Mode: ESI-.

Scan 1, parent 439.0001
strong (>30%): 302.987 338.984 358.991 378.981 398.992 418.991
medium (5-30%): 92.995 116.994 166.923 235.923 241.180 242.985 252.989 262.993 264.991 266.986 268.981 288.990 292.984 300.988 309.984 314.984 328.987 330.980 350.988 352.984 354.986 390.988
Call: Mass differences fit HF to 418.991. The spectrum may be mixed. Retention time: 6.8 min. Collision energy 40.

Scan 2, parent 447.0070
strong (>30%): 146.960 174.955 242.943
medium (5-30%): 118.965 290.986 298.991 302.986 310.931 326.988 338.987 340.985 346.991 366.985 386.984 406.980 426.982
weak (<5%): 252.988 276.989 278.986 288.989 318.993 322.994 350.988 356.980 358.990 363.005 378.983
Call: Likely inorganic or metal-containing ion. This scan alone may not settle the call. The spectrum may be mixed. Retention time: 6.8 min. Collision energy 40.

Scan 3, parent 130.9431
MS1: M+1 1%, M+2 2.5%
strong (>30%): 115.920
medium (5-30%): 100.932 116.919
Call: Likely inorganic or metal-containing ion. Retention time: 6.8 min. Collision energy 40.

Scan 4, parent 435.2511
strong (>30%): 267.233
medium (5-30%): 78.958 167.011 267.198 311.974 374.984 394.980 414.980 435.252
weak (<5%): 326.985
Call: Ion C21H40O7P-, likely [M-H]- of C21H41O7P; structure open. This scan alone may not settle the call. The spectrum may be mixed. Retention time: 6.8 min. Collision energy 40.
Candidates for C21H41O7P [M-H]-, with the chance of each: CCCCCCCC=CCCCCCCCC(=O)OCC(O)COP(=O)(O)OC (in silico) (10%); something else (90%)
Fragment ions: m/z 435.252 precursor; m/z 267.233 C17H31O2-; m/z 167.011 C4H8O5P-; m/z 78.958 O3P-

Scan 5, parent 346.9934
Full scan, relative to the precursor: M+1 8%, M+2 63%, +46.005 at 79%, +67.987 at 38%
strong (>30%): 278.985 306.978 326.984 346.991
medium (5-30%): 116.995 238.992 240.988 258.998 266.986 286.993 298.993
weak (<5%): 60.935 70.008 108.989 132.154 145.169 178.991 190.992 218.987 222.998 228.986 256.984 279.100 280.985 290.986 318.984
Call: Mass differences fit HF to 326.984. Retention time: 6.8 min. Collision energy 40.

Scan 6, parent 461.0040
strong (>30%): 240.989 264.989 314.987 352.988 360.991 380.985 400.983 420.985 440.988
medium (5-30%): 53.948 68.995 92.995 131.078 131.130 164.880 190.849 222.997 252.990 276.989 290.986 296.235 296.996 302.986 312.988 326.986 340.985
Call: Mass differences fit C2H4O2 to 400.983. The spectrum may be mixed. Retention time: 6.8 min. Collision energy 40.

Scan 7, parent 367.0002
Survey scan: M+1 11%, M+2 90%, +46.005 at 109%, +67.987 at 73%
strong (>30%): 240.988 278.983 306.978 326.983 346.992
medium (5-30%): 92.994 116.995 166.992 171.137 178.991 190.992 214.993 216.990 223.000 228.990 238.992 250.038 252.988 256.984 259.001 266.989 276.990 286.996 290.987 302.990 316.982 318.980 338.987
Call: Mass differences fit HF to 346.992, C2H4O2 to 306.978. Retention time: 6.8 min. Collision energy 40.

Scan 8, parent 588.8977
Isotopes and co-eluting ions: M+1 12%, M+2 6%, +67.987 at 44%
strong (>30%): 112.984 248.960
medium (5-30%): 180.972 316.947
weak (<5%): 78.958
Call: Likely inorganic or metal-containing ion. Retention time: 6.8 min. Collision energy 40.

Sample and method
Sample origin: Edwardsiella tarda
Instrument: Agilent 6470A
Preparation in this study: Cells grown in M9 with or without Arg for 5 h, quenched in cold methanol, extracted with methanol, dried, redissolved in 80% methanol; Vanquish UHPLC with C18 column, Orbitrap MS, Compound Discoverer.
Sample: strain: ATCC 15947; treatment: exogenous L-arginine; time: 5 h; material: Bacterial cells; medium: M9 minimal medium
Title: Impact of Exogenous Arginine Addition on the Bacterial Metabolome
